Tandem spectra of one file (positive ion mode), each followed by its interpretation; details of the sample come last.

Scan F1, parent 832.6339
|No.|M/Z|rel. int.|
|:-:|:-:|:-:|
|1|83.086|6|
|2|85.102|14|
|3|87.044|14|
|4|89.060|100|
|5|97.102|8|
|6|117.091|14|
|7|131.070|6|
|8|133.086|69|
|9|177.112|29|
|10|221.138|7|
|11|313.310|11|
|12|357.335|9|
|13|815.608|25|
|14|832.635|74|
Fragments with one fitting formula: 133.086 C6H13O3+, 131.070 C6H11O3+, 117.091 C6H13O2+, 97.102 C7H13+, 89.060 C4H9O2+, 87.044 C4H7O2+, 85.102 C6H13+, 83.086 C6H11+. Possible markers: 133.086 (polyethylene glycol unit), 89.060 (polyethylene glycol unit). Observed at 512 s.

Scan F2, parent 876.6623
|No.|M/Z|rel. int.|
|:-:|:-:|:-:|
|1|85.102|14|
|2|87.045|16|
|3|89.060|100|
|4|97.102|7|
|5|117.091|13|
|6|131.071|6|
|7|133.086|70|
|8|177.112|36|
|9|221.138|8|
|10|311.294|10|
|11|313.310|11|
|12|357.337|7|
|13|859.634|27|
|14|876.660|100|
Fragments with one fitting formula: 133.086 C6H13O3+, 131.071 C6H11O3+, 117.091 C6H13O2+, 97.102 C7H13+, 89.060 C4H9O2+, 87.045 C4H7O2+, 85.102 C6H13+. Possible markers: 133.086 (polyethylene glycol unit), 89.060 (polyethylene glycol unit). Observed at 512 s.

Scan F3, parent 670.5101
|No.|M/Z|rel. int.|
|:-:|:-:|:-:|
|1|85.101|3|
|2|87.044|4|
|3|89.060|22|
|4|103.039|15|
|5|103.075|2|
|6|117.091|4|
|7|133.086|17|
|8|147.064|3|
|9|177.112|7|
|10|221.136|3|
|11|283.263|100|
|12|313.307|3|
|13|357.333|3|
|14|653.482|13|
Fragments with one fitting formula: 133.086 C6H13O3+, 103.039 C4H7O3+, 89.060 C4H9O2+. Possible markers: 133.086 (polyethylene glycol unit), 89.060 (polyethylene glycol unit). Observed at 512 s.

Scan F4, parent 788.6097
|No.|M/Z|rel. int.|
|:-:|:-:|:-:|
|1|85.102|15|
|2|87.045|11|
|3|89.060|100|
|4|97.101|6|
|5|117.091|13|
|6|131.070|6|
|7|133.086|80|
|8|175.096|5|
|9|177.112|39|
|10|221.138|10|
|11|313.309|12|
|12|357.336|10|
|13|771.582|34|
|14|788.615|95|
Fragments with one fitting formula: 133.086 C6H13O3+, 131.070 C6H11O3+, 117.091 C6H13O2+, 97.101 C7H13+, 89.060 C4H9O2+, 87.045 C4H7O2+, 85.102 C6H13+. Possible markers: 133.086 (polyethylene glycol unit), 89.060 (polyethylene glycol unit). Observed at 513 s.

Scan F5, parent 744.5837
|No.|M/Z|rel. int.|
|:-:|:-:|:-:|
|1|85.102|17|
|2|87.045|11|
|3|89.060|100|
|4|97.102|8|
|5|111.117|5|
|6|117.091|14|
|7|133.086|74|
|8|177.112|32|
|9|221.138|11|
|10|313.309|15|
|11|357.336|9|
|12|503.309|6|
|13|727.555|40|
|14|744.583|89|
Fragments with one fitting formula: 133.086 C6H13O3+, 117.091 C6H13O2+, 111.117 C8H15+, 97.102 C7H13+, 89.060 C4H9O2+, 87.045 C4H7O2+, 85.102 C6H13+. Possible markers: 133.086 (polyethylene glycol unit), 89.060 (polyethylene glycol unit). Observed at 515 s.

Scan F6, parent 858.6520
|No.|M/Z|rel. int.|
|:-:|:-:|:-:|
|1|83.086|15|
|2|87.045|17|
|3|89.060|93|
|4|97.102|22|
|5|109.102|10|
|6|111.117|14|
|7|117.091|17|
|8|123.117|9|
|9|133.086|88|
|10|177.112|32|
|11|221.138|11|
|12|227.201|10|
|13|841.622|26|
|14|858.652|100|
Fragments with one fitting formula: 133.086 C6H13O3+, 123.117 C9H15+, 117.091 C6H13O2+, 111.117 C8H15+, 109.102 C8H13+, 97.102 C7H13+, 89.060 C4H9O2+, 87.045 C4H7O2+. Possible markers: 133.086 (polyethylene glycol unit), 89.060 (polyethylene glycol unit). Observed at 517 s.

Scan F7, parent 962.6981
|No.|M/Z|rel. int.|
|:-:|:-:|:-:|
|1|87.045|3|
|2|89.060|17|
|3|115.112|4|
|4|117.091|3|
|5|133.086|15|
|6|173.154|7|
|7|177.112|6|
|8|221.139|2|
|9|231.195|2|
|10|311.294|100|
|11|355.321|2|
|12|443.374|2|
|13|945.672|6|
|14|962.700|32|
Fragments with one fitting formula: 173.154 C10H21O2+, 133.086 C6H13O3+, 89.060 C4H9O2+. Possible markers: 133.086 (polyethylene glycol unit), 89.060 (polyethylene glycol unit). Observed at 518 s.

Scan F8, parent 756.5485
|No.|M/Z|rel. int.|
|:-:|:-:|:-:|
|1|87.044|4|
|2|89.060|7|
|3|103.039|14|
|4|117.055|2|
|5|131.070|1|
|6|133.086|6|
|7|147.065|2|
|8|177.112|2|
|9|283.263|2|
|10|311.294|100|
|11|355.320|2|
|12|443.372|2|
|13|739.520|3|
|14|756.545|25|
Fragments with one fitting formula: 133.086 C6H13O3+, 103.039 C4H7O3+, 89.060 C4H9O2+. Observed at 518 s.

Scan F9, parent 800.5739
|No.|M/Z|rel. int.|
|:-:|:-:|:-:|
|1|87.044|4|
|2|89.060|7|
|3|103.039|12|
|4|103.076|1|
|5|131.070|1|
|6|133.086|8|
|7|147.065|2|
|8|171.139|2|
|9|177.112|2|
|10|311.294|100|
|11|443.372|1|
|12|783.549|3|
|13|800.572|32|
Fragments with one fitting formula: 133.086 C6H13O3+, 103.039 C4H7O3+, 89.060 C4H9O2+. Observed at 519 s.

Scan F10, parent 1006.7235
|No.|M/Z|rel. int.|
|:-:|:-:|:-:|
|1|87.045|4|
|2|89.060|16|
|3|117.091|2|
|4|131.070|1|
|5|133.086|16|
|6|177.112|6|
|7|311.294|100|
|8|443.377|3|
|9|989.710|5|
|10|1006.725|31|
Fragments with one fitting formula: 133.086 C6H13O3+, 89.060 C4H9O2+. Possible markers: 133.086 (polyethylene glycol unit), 89.060 (polyethylene glycol unit). Observed at 519 s.

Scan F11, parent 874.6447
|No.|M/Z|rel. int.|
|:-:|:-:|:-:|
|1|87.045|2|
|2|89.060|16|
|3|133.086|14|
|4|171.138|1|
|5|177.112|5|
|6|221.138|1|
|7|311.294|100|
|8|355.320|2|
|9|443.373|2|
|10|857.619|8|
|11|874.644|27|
Fragments with one fitting formula: 133.086 C6H13O3+, 89.060 C4H9O2+. Possible markers: 89.060 (polyethylene glycol unit). Observed at 520 s.

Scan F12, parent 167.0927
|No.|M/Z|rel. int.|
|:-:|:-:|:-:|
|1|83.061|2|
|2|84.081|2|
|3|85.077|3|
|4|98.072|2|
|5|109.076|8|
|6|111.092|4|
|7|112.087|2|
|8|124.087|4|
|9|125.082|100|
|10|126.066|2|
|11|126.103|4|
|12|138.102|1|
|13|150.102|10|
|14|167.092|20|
Fragments with one fitting formula: 125.082 C5H9N4+, 109.076 C6H9N2+. Observed at 520 s.

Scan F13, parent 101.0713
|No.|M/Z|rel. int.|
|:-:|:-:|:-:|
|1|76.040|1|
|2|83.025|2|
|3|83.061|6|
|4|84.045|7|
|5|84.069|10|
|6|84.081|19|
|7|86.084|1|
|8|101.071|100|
Fragments with one fitting formula: 84.045 C4H6NO+, 83.061 C4H7N2+. Possible markers: 84.045 (glutamate or glutamine fragment). Observed at 520 s.

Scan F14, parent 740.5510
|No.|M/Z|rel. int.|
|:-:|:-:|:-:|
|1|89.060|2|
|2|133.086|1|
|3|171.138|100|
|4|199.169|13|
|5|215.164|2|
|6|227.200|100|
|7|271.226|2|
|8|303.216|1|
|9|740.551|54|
No annotation. Observed at 521 s.

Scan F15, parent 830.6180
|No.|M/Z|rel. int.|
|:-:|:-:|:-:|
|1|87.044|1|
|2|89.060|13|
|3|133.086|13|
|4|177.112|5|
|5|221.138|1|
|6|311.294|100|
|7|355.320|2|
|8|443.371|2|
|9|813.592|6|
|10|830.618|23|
Fragments with one fitting formula: 133.086 C6H13O3+, 89.060 C4H9O2+. Observed at 521 s.

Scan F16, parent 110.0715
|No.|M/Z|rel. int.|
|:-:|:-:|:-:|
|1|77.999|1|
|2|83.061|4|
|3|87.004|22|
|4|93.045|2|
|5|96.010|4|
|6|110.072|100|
Fragments with one fitting formula: 93.045 C5H5N2+, 83.061 C4H7N2+. Observed at 521 s.

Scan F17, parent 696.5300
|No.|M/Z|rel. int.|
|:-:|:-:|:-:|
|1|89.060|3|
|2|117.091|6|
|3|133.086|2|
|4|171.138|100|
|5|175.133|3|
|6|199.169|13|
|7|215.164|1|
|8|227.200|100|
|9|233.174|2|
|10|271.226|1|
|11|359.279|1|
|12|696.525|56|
Fragments with one fitting formula: 117.091 C6H13O2+. Observed at 523 s.

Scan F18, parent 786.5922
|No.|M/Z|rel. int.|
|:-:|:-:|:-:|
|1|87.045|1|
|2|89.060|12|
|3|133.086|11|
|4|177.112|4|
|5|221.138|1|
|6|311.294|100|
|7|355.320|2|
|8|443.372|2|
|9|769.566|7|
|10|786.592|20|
Fragments with one fitting formula: 133.086 C6H13O3+, 89.060 C4H9O2+. Observed at 523 s.

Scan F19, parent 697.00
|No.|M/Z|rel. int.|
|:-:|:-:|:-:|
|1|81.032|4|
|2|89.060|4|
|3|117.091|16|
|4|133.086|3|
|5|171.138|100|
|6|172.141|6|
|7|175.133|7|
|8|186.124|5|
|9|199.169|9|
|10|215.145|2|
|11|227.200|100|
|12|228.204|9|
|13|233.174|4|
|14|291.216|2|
Fragments with one fitting formula: 171.138 C10H19O2+, 117.091 C6H13O2+. Observed at 524 s.

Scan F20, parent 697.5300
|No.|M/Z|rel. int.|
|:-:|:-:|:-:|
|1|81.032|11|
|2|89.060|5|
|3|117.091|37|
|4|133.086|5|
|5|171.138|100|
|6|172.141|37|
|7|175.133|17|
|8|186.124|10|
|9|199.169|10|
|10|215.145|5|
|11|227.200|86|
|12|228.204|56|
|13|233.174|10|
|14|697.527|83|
Ion formula probably C36H74NO11+. What was isolated is the M+1 isotope of that ion. Observed at 524 s.

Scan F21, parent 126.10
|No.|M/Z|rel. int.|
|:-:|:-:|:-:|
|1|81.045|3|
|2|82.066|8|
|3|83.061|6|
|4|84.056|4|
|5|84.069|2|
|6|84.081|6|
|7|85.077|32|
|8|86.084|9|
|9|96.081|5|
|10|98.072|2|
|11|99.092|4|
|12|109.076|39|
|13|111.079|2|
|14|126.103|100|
No annotation. Observed at 524 s.

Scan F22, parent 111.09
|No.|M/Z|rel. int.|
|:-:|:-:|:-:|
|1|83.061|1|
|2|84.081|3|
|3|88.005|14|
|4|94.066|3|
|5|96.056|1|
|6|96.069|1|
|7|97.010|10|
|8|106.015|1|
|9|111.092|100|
No annotation. Observed at 525 s.

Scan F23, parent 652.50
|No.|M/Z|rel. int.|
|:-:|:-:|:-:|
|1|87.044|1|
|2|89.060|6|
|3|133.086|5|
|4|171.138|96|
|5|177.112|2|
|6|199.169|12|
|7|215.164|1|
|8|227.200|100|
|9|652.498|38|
Fragments with one fitting formula: 89.060 C4H9O2+. Observed at 525 s.

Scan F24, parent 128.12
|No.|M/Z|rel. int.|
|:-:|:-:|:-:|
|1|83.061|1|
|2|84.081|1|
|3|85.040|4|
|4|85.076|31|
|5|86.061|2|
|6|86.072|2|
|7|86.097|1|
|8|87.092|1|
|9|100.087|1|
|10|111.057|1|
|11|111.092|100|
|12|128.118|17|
Fragments with one fitting formula: 111.092 C6H11N2+, 85.076 C4H9N2+. Observed at 525 s.

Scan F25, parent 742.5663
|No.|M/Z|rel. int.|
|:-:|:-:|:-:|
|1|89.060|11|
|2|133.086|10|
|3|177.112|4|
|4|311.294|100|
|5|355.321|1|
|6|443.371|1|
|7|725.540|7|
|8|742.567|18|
Fragments with one fitting formula: 133.086 C6H13O3+, 89.060 C4H9O2+. Observed at 527 s.

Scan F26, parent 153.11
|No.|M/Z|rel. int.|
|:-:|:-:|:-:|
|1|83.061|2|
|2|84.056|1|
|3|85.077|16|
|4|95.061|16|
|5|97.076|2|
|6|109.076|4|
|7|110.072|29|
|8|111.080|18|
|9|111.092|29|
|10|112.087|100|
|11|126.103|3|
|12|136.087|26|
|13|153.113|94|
Fragments with one fitting formula: 85.077 C4H9N2+. Observed at 527 s.

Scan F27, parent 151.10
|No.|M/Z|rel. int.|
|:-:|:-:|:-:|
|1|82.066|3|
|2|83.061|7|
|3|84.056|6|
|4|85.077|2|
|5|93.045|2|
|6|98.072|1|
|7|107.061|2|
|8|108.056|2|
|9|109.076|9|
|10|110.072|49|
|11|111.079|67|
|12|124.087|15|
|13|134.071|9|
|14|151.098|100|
Fragments with one fitting formula: 109.076 C6H9N2+, 83.061 C4H7N2+. Observed at 527 s.

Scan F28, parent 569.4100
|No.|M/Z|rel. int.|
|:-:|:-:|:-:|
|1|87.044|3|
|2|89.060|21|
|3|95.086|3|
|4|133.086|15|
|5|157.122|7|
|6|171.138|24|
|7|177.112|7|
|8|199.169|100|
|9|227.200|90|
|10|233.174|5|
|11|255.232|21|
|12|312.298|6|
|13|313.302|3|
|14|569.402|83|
Fragments with one fitting formula: 133.086 C6H13O3+, 89.060 C4H9O2+. Possible markers: 89.060 (polyethylene glycol unit). Observed at 529 s.

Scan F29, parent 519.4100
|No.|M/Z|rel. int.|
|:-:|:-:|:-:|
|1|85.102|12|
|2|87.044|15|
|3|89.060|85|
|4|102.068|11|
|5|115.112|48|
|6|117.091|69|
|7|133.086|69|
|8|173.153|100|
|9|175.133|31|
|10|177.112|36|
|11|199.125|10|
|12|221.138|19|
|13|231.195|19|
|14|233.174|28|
Fragments with one fitting formula: 133.086 C6H13O3+, 117.091 C6H13O2+, 115.112 C7H15O+, 89.060 C4H9O2+, 87.044 C4H7O2+, 85.102 C6H13+. Possible markers: 133.086 (polyethylene glycol unit), 89.060 (polyethylene glycol unit). Observed at 530 s.

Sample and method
Organism: Homo sapiens
Acquired on: Q Exactive
This injection: material: feces; method: Q Exactive
Project: AMG SeedGrant
Accession: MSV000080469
